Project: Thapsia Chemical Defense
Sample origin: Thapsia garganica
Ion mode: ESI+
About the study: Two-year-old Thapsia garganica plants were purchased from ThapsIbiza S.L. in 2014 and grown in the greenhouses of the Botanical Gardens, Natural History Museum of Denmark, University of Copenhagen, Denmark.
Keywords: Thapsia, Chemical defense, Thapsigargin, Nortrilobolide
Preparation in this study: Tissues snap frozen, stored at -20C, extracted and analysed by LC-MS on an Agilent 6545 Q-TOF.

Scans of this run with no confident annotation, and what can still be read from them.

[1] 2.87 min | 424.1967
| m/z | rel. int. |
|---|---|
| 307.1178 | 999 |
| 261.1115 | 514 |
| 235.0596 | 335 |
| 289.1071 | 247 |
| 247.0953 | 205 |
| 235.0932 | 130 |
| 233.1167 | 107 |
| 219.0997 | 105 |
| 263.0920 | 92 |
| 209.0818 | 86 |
Ion C21H30NO8+, likely [M+NH4]+ of C21H26O8; structure open. This scan alone may not settle the call.
Peak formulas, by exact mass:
209.0818 = C11H13O4+
219.0997 = C13H15O3+
233.1167 = C14H17O3+ loss of C7H13NO5
235.0596 = C12H11O5+ loss of C9H19NO3
247.0953 = C14H15O4+ loss of C7H15NO4
261.1115 = C15H17O4+ loss of C6H13NO4
263.0920 = C14H15O5+ loss of C7H15NO3
289.1071 = C16H17O5+ loss of C5H13NO3
307.1178 = C16H19O6+ loss of C5H11NO2

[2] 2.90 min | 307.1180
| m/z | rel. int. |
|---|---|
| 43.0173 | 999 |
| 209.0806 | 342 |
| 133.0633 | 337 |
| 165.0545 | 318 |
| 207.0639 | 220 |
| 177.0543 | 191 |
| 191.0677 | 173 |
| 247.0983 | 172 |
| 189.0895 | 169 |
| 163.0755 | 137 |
Ion C16H19O6+, likely [M+H]+ of C16H18O6; structure open. This scan alone may not settle the call.
Peak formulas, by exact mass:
43.0173 = C2H3O+
133.0633 = C9H9O+ loss of C7H10O5
163.0755 = C10H11O2+ loss of C6H8O4
165.0545 = C9H9O3+ loss of C7H10O3
177.0543 = C10H9O3+ loss of C6H10O3
189.0895 = C12H13O2+ loss of C4H6O4
207.0639 = C11H11O4+ loss of C5H8O2
209.0806 = C11H13O4+ loss of C5H6O2

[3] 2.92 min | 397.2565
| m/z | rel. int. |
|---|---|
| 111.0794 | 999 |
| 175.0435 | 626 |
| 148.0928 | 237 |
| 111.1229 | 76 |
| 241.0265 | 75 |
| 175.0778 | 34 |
Ion formula probably C22H37O6+. This scan alone may not settle the call.
Ranked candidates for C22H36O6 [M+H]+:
18% 16,16-dimethyl-6-keto Prostaglandin E1, CCCCC(C)(C)C(O)C=CC1C(O)CC(=O)C1CC(=O)CCCCC(=O)O
8% Rollicosin, CC1C=C(CC(O)CCCCCCCCCCC(O)C2CCC(=O)O2)C(=O)O1
5% CCCC(C)CC(O)C=CC1C(O)CC(=O)C1CC(=O)CCCCC(=O)OC
69% something else
Peak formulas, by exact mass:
111.0794 = C7H11O+
